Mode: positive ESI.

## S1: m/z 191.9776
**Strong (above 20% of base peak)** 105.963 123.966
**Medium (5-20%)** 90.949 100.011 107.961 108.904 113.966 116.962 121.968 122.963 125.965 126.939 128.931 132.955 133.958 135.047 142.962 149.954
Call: Likely inorganic or metal-containing ion. Confidence 0.65. Retention time: 8.0 min.

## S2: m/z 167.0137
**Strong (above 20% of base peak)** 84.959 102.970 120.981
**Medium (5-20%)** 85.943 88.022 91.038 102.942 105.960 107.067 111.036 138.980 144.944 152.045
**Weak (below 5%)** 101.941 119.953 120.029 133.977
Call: Likely calcium adduct ion: CaC5H7N2O2+. Confidence 0.83. Retention time: 8.0 min.

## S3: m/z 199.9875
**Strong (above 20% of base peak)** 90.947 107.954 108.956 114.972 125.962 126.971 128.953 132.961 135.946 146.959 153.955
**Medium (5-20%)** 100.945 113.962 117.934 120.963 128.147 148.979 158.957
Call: Likely inorganic or metal-containing ion. Confidence 0.80. Retention time: 8.0 min.

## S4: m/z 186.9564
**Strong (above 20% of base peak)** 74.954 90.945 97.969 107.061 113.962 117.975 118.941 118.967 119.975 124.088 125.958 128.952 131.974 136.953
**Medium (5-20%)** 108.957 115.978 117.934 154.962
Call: Likely inorganic or metal-containing ion. Confidence 0.65. Retention time: 8.0 min.

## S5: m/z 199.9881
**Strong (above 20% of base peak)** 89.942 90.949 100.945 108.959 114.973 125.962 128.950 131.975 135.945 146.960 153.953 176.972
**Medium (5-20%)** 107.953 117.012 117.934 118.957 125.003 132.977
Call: Likely inorganic or metal-containing ion. Confidence 0.80. Retention time: 8.0 min.

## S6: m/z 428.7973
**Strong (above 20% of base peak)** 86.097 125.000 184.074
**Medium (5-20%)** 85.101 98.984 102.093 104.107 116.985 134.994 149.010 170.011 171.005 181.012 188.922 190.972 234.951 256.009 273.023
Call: Small ions: 104.107 C5H14NO+, 86.097 C5H12N+, 85.101 C6H13+. No confident formula. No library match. Retention time: 7.8 min.

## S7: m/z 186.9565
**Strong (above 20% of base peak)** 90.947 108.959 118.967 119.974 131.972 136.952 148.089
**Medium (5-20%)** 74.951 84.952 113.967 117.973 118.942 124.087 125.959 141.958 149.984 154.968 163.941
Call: Likely inorganic or metal-containing ion. Confidence 0.80. Retention time: 8.0 min.

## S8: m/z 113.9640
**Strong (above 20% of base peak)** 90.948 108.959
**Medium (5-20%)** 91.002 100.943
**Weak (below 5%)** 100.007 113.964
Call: Likely iron adduct ion: FeC2H4NO+. A better scan would help confirm this. Confidence 0.94. Retention time: 7.9 min.

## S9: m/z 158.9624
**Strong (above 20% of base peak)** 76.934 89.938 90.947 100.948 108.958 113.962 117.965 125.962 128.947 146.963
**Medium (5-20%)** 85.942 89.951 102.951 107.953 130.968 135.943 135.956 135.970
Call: Likely inorganic or metal-containing ion. Confidence 0.65. Retention time: 7.9 min.

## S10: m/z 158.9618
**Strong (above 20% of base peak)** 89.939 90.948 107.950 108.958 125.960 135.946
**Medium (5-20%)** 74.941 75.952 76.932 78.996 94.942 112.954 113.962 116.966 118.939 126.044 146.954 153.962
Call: Likely inorganic or metal-containing ion. Confidence 0.80. Retention time: 7.9 min.

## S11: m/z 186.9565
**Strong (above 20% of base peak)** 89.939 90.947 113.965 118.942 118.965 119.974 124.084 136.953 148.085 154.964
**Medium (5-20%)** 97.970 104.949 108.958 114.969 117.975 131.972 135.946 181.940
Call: Likely inorganic or metal-containing ion. Confidence 0.65. Retention time: 7.9 min.

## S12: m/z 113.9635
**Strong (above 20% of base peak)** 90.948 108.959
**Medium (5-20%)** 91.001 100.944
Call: Likely inorganic or metal-containing ion. Confidence 0.80. Retention time: 7.9 min.

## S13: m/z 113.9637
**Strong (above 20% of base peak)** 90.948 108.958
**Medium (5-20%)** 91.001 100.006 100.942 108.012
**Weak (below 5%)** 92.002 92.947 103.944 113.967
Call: Likely inorganic or metal-containing ion. Confidence 0.80. Retention time: 7.8 min.

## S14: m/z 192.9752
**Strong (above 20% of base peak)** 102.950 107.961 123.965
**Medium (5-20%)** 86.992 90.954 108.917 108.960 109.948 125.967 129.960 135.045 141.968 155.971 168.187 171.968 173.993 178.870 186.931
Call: Likely inorganic or metal-containing ion. Confidence 0.65. Retention time: 8.0 min.

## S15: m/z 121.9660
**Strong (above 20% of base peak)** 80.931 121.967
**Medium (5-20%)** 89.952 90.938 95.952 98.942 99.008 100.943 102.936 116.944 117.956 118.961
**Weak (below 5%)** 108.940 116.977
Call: Likely inorganic or metal-containing ion. Confidence 0.65. Retention time: 7.8 min.

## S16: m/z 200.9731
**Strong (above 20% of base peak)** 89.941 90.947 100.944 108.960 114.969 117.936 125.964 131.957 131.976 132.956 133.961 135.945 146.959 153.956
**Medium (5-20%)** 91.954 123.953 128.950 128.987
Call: Likely inorganic or metal-containing ion. Confidence 0.65. Retention time: 7.9 min.

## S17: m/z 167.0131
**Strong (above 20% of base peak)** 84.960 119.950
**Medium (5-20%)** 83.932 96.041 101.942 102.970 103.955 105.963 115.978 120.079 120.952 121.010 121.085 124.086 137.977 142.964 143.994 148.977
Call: Likely inorganic or metal-containing ion. Confidence 0.65. Retention time: 8.0 min.

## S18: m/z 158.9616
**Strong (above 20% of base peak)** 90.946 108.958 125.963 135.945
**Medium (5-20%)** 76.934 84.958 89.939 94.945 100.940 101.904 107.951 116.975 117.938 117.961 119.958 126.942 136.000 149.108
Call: Likely inorganic or metal-containing ion. Confidence 0.80. Retention time: 7.9 min.

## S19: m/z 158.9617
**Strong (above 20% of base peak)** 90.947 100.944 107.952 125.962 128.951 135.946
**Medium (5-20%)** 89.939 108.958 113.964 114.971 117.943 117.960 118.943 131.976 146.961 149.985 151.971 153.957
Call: Likely inorganic or metal-containing ion. Confidence 0.80. Retention time: 8.0 min.

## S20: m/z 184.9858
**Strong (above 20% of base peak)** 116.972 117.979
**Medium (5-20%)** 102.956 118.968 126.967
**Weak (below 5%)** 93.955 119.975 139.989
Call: Likely inorganic or metal-containing ion. Confidence 0.80. Retention time: 7.8 min.

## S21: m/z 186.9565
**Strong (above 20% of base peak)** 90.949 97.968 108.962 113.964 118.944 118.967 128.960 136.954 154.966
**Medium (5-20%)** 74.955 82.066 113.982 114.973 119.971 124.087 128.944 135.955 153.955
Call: Likely inorganic or metal-containing ion. Confidence 0.65. Retention time: 7.9 min.

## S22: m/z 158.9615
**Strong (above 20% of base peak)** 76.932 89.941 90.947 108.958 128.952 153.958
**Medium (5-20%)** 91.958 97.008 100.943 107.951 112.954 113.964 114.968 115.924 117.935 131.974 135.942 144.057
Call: Likely inorganic or metal-containing ion. Confidence 0.80. Retention time: 8.0 min.

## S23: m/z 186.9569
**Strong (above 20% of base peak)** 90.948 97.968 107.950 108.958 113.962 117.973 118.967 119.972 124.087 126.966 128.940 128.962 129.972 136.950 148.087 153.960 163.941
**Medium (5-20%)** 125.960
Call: Likely inorganic or metal-containing ion. Confidence 0.65. Retention time: 7.9 min.

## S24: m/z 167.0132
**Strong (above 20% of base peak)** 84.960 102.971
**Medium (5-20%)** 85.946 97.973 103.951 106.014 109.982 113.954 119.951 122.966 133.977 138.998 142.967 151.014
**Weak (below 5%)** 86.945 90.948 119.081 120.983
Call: Likely inorganic or metal-containing ion. Confidence 0.65. Retention time: 8.0 min.

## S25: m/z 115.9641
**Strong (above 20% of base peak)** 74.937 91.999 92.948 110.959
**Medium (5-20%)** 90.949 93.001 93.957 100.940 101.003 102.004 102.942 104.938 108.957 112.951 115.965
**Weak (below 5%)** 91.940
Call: Likely inorganic or metal-containing ion. Confidence 0.80. Retention time: 7.8 min.

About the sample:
Instrument: maXis
Run details: run type: pooled QC
Dataset: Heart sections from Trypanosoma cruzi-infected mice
